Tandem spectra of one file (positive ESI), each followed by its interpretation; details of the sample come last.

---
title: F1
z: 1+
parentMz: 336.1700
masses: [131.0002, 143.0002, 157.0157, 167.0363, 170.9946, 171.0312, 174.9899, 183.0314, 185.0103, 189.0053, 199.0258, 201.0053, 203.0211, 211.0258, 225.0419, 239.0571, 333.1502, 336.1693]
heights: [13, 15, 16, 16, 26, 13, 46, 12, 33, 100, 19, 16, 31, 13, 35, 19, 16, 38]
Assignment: Likely metal adduct ion. It comes off at 474 s.

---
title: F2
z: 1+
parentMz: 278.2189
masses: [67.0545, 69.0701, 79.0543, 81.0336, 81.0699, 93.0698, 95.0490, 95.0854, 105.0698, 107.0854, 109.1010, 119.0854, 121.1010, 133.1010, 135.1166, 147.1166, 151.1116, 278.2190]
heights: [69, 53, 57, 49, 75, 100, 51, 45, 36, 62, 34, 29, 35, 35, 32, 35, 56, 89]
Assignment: Composition C18H29O2+; not identified further. The selected precursor is its M+1 isotope peak. It comes off at 453 s.

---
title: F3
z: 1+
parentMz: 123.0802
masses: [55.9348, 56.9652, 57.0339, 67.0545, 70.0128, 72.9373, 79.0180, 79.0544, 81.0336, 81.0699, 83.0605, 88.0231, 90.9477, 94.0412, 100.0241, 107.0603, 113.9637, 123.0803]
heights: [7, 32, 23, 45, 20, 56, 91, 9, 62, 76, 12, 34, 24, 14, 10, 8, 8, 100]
ann: [null, null, "C3H5O+", "C5H7+", null, null, "C5H3O+", "C6H7+", "C5H5O+", "C6H9+", null, null, null, "C6H6O+•", null, null, null, "C8H11O+ precursor"]
Assignment: Ion C8H11O+, likely [M+H]+ of C8H10O; structure open. It comes off at 436 s.

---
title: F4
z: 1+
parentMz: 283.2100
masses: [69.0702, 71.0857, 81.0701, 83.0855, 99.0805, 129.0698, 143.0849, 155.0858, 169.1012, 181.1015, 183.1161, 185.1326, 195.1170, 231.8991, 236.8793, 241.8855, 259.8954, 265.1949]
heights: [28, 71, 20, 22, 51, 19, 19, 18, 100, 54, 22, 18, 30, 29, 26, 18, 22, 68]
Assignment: Fragments with one fitting formula: 99.0805 C6H11O+, 83.0855 C6H11+, 81.0701 C6H9+, 71.0857 C5H11+, 69.0702 C5H9+. No confident formula. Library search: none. It comes off at 451 s.

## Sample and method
Organism: Mus musculus
Acquired on: Q Exactive
Study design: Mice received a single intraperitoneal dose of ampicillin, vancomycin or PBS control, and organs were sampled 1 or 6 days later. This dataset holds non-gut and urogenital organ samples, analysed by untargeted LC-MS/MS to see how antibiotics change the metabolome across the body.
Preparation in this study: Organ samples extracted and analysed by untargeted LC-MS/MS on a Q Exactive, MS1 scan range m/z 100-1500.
Material: heart
Sex: female
Title: ABX 3D Mouse Plates 22-28
